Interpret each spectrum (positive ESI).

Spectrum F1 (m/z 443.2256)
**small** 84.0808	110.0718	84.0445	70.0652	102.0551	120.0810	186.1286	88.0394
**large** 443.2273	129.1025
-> Low-mass fragments fit 129.1025 C6H13N2O+, 120.0810 C8H10N+, 110.0718 C5H8N3+, 102.0551 C4H8NO2+, 88.0394 C3H6NO2+, 84.0808 C5H10N+, 84.0445 C4H6NO+, 70.0652 C4H8N+. Commonly read as 120.0810 (phenylalanine immonium), 110.0718 (histidine immonium), 84.0808 (lysine or pipecolate immonium), though other structures fit. The spectrum may be mixed. RT = 5.9 min Energy setting: 32.

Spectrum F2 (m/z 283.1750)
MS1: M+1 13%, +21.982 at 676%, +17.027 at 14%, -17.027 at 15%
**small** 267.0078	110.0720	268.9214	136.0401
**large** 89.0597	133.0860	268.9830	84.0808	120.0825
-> Low-mass fragments fit 133.0860 C6H13O3+, 89.0597 C4H9O2+, 84.0808 C5H10N+. Commonly read as 133.0860 (polyethylene glycol unit), 89.0597 (polyethylene glycol unit), 84.0808 (lysine or pipecolate immonium), though other structures fit. RT = 5.9 min Energy setting: 32.

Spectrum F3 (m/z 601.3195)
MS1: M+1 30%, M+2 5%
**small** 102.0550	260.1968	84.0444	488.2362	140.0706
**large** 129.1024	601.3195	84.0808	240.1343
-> Ion C26H45N6O10+, likely [M+H]+ of C26H44N6O10; structure open. Class: Polypeptides. Estimated probability 0.81. RT = 5.9 min Energy setting: 32.
Peak assignments: m/z 601.3195 C26H45N6O10+ (precursor) | m/z 488.2362 C20H34N5O9+ | m/z 260.1968 C12H26N3O3+ | m/z 240.1343 C11H18N3O3+ | m/z 140.0706 C7H10NO2+ | m/z 129.1024 C6H13N2O+ | m/z 102.0550 C4H8NO2+ | m/z 84.0808 C5H10N+ | m/z 84.0444 C4H6NO+

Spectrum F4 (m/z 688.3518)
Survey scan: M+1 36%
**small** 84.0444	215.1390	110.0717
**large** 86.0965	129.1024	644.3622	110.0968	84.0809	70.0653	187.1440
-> Losses from the precursor: CO2 to 644.3622. Low-mass fragments fit 129.1024 C6H13N2O+, 110.0968 C7H12N+, 110.0717 C5H8N3+, 86.0965 C5H12N+, 84.0809 C5H10N+, 84.0444 C4H6NO+, 70.0653 C4H8N+. Commonly read as 110.0717 (histidine immonium), 86.0965 (leucine or isoleucine immonium), 84.0809 (lysine or pipecolate immonium), though other structures fit. RT = 5.9 min Energy setting: 32.

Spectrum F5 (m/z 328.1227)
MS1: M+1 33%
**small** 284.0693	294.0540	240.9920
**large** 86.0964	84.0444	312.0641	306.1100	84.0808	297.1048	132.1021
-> Low-mass fragments fit 132.1021 C6H14NO2+, 86.0964 C5H12N+, 84.0808 C5H10N+, 84.0444 C4H6NO+. Commonly read as 86.0964 (leucine or isoleucine immonium), 84.0808 (lysine or pipecolate immonium), 84.0444 (glutamate or glutamine fragment), though other structures fit. RT = 5.9 min Energy setting: 32.

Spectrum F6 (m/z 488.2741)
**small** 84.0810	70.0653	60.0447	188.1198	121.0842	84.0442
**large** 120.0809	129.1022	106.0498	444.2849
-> Low-mass fragments fit 129.1022 C6H13N2O+, 120.0809 C8H10N+, 106.0498 C3H8NO3+, 84.0810 C5H10N+, 84.0442 C4H6NO+, 70.0653 C4H8N+, 60.0447 C2H6NO+. Commonly read as 120.0809 (phenylalanine immonium), 84.0810 (lysine or pipecolate immonium), 70.0653 (proline immonium), though other structures fit. The spectrum may be mixed. RT = 5.9 min Energy setting: 32.

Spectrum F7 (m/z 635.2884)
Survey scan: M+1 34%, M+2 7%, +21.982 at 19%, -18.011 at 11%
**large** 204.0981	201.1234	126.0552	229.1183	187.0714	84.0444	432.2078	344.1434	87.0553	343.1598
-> Losses from the precursor: C8H13NO5 to 432.2078. Low-mass fragments fit 126.0552 C6H8NO2+, 87.0553 C3H7N2O+, 84.0444 C4H6NO+. Commonly read as 84.0444 (glutamate or glutamine fragment), though other structures fit. RT = 5.9 min Energy setting: 32.

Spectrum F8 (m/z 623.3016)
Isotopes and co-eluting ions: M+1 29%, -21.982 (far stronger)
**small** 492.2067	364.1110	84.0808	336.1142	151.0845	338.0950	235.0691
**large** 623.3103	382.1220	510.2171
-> Low-mass fragments fit 84.0808 C5H10N+. Commonly read as 84.0808 (lysine or pipecolate immonium), though other structures fit. RT = 5.9 min Energy setting: 32.

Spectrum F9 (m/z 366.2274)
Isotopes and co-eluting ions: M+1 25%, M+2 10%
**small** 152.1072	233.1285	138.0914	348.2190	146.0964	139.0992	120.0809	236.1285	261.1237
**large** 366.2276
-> Low-mass fragments fit 152.1072 C9H14NO+, 146.0964 C10H12N+, 138.0914 C8H12NO+, 120.0809 C8H10N+. Commonly read as 120.0809 (phenylalanine immonium), though other structures fit. RT = 6.0 min Energy setting: 32.

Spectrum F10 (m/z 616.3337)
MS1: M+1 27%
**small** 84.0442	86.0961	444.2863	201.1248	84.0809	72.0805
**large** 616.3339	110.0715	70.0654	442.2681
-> Low-mass fragments fit 110.0715 C5H8N3+, 86.0961 C5H12N+, 84.0809 C5H10N+, 84.0442 C4H6NO+, 72.0805 C4H10N+, 70.0654 C4H8N+. Commonly read as 110.0715 (histidine immonium), 86.0961 (leucine or isoleucine immonium), 84.0809 (lysine or pipecolate immonium), though other structures fit. RT = 6.0 min Energy setting: 32.

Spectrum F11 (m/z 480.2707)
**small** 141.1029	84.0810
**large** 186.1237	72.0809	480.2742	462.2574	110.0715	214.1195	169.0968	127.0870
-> Low-mass fragments fit 141.1029 C7H13N2O+, 127.0870 C6H11N2O+, 110.0715 C5H8N3+, 84.0810 C5H10N+, 72.0809 C4H10N+. Commonly read as 110.0715 (histidine immonium), 84.0810 (lysine or pipecolate immonium), though other structures fit. The spectrum may be mixed. RT = 6.0 min Energy setting: 32.

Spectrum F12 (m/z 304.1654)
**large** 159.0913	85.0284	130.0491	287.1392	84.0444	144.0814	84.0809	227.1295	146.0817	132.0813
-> Ion C16H22N3O3+, likely [M+H]+ of C16H21N3O3; structure open. Class: Carboxylic acids and derivatives. Estimated probability 0.80. The spectrum may be mixed. RT = 6.0 min Energy setting: 32.
Structure candidates for C16H21N3O3 [M+H]+, most likely first: tryptophylvaline, CC(C)C(NC(=O)C(N)Cc1c[nH]c2ccccc12)C(=O)O 30% | CCCC(NC(=O)C(N)Cc1c[nH]c2ccccc12)C(=O)O (in silico) 7% | other 63%
Peak assignments: m/z 287.1392 C16H19N2O3+ (NH3 lost) | m/z 159.0913 C10H11N2+ | m/z 146.0817 C6H12NO3+ | m/z 144.0814 C10H10N+ | m/z 132.0813 C9H10N+ | m/z 130.0491 C5H8NO3+ | m/z 85.0284 C4H5O2+ | m/z 84.0809 C5H10N+ | m/z 84.0444 C4H6NO+

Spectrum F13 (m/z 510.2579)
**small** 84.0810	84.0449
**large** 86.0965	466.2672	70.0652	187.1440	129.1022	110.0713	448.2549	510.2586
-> Losses from the precursor: CO2 to 466.2672. Low-mass fragments fit 129.1022 C6H13N2O+, 110.0713 C5H8N3+, 86.0965 C5H12N+, 84.0810 C5H10N+, 84.0449 C4H6NO+, 70.0652 C4H8N+. Commonly read as 110.0713 (histidine immonium), 86.0965 (leucine or isoleucine immonium), 84.0810 (lysine or pipecolate immonium), though other structures fit. Tentative formulas, best first: C26H37N3NaO6+, score 0.11. The spectrum may be mixed. RT = 6.0 min Energy setting: 32.

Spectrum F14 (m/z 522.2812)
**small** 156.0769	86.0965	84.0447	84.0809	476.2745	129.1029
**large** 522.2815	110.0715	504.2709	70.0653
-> Ion C26H40N3O8+, likely [M+H]+ of C26H39N3O8; structure open. Estimated probability 0.76. The spectrum may be mixed. RT = 6.0 min Energy setting: 32.
Peak assignments: m/z 522.2815 C26H40N3O8+ (precursor) | m/z 504.2709 C26H38N3O7+ (H2O lost) | m/z 476.2745 C25H38N3O6+ (CH2O2 lost) | m/z 156.0769 C6H10N3O2+ | m/z 129.1029 C6H13N2O+ | m/z 110.0715 C5H8N3+ | m/z 86.0965 C5H12N+ | m/z 84.0809 C5H10N+ | m/z 84.0447 C4H6NO+ | m/z 70.0653 C4H8N+

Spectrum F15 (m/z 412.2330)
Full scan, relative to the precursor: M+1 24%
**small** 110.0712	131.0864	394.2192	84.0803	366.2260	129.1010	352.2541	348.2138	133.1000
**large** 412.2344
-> Tentative composition C21H34NO7+. RT = 6.0 min Energy setting: 32.

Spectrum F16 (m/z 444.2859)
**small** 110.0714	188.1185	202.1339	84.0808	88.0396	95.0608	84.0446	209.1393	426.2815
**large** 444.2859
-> Tentative composition C25H38N3O4+. Estimated probability 0.59. The spectrum may be mixed. RT = 6.0 min Energy setting: 32.
Peak assignments: m/z 444.2859 C25H38N3O4+ (precursor) | m/z 202.1339 C12H16N3+ | m/z 188.1185 C11H14N3+ | m/z 110.0714 C5H8N3+ | m/z 95.0608 C5H7N2+ | m/z 88.0396 C3H6NO2+ | m/z 84.0808 C5H10N+ | m/z 84.0446 C4H6NO+

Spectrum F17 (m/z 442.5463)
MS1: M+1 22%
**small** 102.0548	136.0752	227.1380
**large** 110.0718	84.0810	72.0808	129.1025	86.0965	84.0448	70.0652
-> Low-mass fragments fit 129.1025 C6H13N2O+, 110.0718 C5H8N3+, 102.0548 C4H8NO2+, 86.0965 C5H12N+, 84.0810 C5H10N+, 84.0448 C4H6NO+, 72.0808 C4H10N+, 70.0652 C4H8N+. Commonly read as 110.0718 (histidine immonium), 86.0965 (leucine or isoleucine immonium), 84.0810 (lysine or pipecolate immonium), though other structures fit. RT = 6.0 min Energy setting: 32.

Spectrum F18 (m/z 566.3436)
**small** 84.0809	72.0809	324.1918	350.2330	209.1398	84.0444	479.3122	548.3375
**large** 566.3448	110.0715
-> Tentative formulas, best first: C29H48N3O8+, score 0.71. If right, neutral C29H47N3O8, [M+H]+. If C29H48N3O8+: assigned ions: 479.3122 C26H43N2O6+, 350.2330 C20H32NO4+, 324.1918 C16H26N3O4+, 110.0715 C5H8N3+, 84.0809 C5H10N+, 84.0444 C4H6NO+, 72.0809 C4H10N+. The spectrum may be mixed. RT = 6.0 min Energy setting: 32.

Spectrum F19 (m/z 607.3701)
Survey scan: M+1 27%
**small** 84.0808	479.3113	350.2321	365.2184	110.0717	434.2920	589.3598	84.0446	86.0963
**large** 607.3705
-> Losses from the precursor: H2O to 589.3598. Tentative formulas, best first: C31H51N4O8+, score 0.87. If right, neutral C31H50N4O8, [M+H]+. If C31H51N4O8+: fragments: 589.3598 C31H49N4O7+, 479.3113 C26H43N2O6+, 434.2920 C25H40NO5+, 350.2321 C20H32NO4+, 110.0717 C5H8N3+, 86.0963 C5H12N+, 84.0808 C5H10N+, 84.0446 C4H6NO+. RT = 6.0 min Energy setting: 32.

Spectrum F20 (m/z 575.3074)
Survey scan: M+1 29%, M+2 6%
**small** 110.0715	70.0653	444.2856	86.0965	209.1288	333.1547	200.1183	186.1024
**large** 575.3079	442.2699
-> Low-mass fragments fit 110.0715 C5H8N3+, 86.0965 C5H12N+, 70.0653 C4H8N+. Commonly read as 110.0715 (histidine immonium), 86.0965 (leucine or isoleucine immonium), 70.0653 (proline immonium), though other structures fit. Tentative formulas, best first: C29H43N4O8+, score 0.36. RT = 6.0 min Energy setting: 32.

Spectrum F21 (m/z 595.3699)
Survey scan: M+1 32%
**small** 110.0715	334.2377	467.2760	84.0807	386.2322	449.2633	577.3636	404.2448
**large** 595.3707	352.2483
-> Low-mass fragments fit 110.0715 C5H8N3+, 84.0807 C5H10N+. Commonly read as 110.0715 (histidine immonium), 84.0807 (lysine or pipecolate immonium), though other structures fit. RT = 6.0 min Energy setting: 32.

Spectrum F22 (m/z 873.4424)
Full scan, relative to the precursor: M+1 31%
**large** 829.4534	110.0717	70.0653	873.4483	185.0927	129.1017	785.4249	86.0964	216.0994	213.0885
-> Losses from the precursor: CO2 to 829.4534. Low-mass fragments fit 110.0717 C5H8N3+, 86.0964 C5H12N+, 70.0653 C4H8N+. Commonly read as 110.0717 (histidine immonium), 86.0964 (leucine or isoleucine immonium), 70.0653 (proline immonium), though other structures fit. RT = 6.0 min Energy setting: 32.

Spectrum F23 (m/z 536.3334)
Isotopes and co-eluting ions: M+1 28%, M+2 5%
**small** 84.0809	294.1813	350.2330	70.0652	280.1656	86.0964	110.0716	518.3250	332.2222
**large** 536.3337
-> Tentative formulas, best first: C28H46N3O7+, score 0.80. If right, neutral C28H45N3O7, [M+H]+. If C28H46N3O7+: fragments: 350.2330 C20H32NO4+, 332.2222 C20H30NO3+, 294.1813 C15H24N3O3+, 280.1656 C14H22N3O3+, 110.0716 C5H8N3+, 86.0964 C5H12N+, 84.0809 C5H10N+, 70.0652 C4H8N+. RT = 6.0 min Energy setting: 32.

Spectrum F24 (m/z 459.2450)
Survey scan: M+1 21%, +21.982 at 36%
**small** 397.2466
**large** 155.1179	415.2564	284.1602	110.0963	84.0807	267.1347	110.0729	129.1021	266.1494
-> Losses from the precursor: CO2 to 415.2564. Tentative formulas, best first: C20H35N4O8+, score 0.50. If right, neutral C20H34N4O8, [M+H]+. If C20H35N4O8+: peaks explained: 415.2564 C19H35N4O6+, 284.1602 C13H22N3O4+, 267.1347 C13H19N2O4+, 266.1494 C13H20N3O3+, 155.1179 C8H15N2O+, 129.1021 C6H13N2O+, 110.0963 C7H12N+, 84.0807 C5H10N+. RT = 6.0 min Energy setting: 32.

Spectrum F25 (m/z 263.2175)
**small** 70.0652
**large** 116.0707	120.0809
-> No annotation. The spectrum may be mixed. RT = 6.0 min Energy setting: 32.

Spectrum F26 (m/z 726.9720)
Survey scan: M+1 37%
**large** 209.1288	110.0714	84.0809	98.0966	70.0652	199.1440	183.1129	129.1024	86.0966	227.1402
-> Low-mass fragments fit 129.1024 C6H13N2O+, 110.0714 C5H8N3+, 98.0966 C6H12N+, 86.0966 C5H12N+, 84.0809 C5H10N+, 70.0652 C4H8N+. Commonly read as 110.0714 (histidine immonium), 86.0966 (leucine or isoleucine immonium), 84.0809 (lysine or pipecolate immonium), though other structures fit. RT = 6.1 min Energy setting: 32.

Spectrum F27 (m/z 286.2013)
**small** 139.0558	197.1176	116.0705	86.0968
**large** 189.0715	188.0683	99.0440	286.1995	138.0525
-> Tentative composition C15H28NO4+. A better scan would help confirm this. The spectrum may be mixed. RT = 6.1 min Energy setting: 32.

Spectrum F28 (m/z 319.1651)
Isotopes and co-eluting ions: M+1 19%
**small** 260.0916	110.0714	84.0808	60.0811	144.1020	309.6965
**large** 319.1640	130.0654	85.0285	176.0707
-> [M+H]+ of C17H22N2O4; best candidate, uncertain: C[N+](C)(C)CC(CC(=O)[O-])OC(=O)Cc1c[nH]c2ccccc12. Estimated probability 0.64. RT = 6.1 min Energy setting: 32.
Structure candidates for C17H22N2O4 [M+H]+, most likely first: C[N+](C)(C)CC(CC(=O)[O-])OC(=O)Cc1c[nH]c2ccccc12 64% | other 36%
Peak assignments: m/z 319.1640 C17H23N2O4+ (precursor) | m/z 260.0916 C14H14NO4+ (C3H9N lost) | m/z 176.0707 C10H10NO2+ | m/z 144.1020 C7H14NO2+ | m/z 130.0654 C9H8N+ | m/z 85.0285 C4H5O2+ | m/z 84.0808 C5H10N+ | m/z 60.0811 C3H10N+

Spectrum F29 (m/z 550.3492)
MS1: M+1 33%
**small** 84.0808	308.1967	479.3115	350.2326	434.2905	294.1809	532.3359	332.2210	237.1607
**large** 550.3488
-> Tentative composition C29H48N3O7+. Estimated probability 0.63. RT = 6.1 min Energy setting: 32.
Peak assignments: m/z 550.3488 C29H48N3O7+ (precursor) | m/z 479.3115 C26H43N2O6+ (C3H5NO lost) | m/z 434.2905 C25H40NO5+ | m/z 350.2326 C20H32NO4+ | m/z 332.2210 C20H30NO3+ | m/z 308.1967 C16H26N3O3+ | m/z 294.1809 C15H24N3O3+ | m/z 237.1607 C13H21N2O2+ | m/z 84.0808 C5H10N+

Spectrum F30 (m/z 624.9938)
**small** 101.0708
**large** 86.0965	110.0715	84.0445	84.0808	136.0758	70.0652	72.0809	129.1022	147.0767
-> Low-mass fragments fit 147.0767 C5H11N2O3+, 136.0758 C8H10NO+, 129.1022 C6H13N2O+, 110.0715 C5H8N3+, 101.0708 C4H9N2O+, 86.0965 C5H12N+, 84.0808 C5H10N+, 84.0445 C4H6NO+, 72.0809 C4H10N+, 70.0652 C4H8N+. Commonly read as 136.0758 (tyrosine immonium), 110.0715 (histidine immonium), 86.0965 (leucine or isoleucine immonium), though other structures fit. The spectrum may be mixed. RT = 6.1 min Energy setting: 32.

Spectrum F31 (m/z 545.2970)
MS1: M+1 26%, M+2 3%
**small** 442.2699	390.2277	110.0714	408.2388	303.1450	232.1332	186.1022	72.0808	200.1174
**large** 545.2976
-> Tentative composition C28H41N4O7+. Estimated probability 0.51. RT = 6.1 min Energy setting: 32.
Peak assignments: m/z 545.2976 C28H41N4O7+ (precursor) | m/z 442.2699 C25H36N3O4+ | m/z 408.2388 C22H34NO6+ | m/z 390.2277 C22H32NO5+ | m/z 232.1332 C14H18NO2+ | m/z 186.1022 C11H12N3+ | m/z 110.0714 C5H8N3+ | m/z 72.0808 C4H10N+

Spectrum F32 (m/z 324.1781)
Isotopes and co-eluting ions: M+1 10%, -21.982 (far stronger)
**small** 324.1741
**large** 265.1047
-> Probably CAR 8:1;O, C15H27NO5, as [M+Na]+. Estimated probability 0.79. RT = 6.1 min Energy setting: 32.
Peak assignments: m/z 265.1047 C12H18NaO5+ (C3H9N lost)

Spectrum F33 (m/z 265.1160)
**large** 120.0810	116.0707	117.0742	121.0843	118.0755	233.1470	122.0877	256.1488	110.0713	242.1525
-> Tentative composition C11H18N2NaO4+. Estimated probability 0.57. The spectrum may be mixed. RT = 6.1 min Energy setting: 32.
Peak assignments: m/z 120.0810 C8H10N+ | m/z 116.0707 C5H10NO2+

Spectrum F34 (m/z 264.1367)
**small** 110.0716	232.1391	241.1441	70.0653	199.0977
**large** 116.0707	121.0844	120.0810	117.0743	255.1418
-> Low-mass fragments fit 120.0810 C8H10N+, 116.0707 C5H10NO2+, 70.0653 C4H8N+. Commonly read as 120.0810 (phenylalanine immonium), though other structures fit. The spectrum may be mixed. RT = 6.2 min Energy setting: 32.

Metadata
Organism: Homo sapiens
Acquired on: Thermo Q Exactive HF-X Orbitrap
Sample metadata: clinical group: low semen quality; material: seminal plasma; birth outcome: Not-live birth; chromatography: Reversed phase; Acquity UPLC HSS T3 C18 (100 x 2.1mm, 1.8um)
Data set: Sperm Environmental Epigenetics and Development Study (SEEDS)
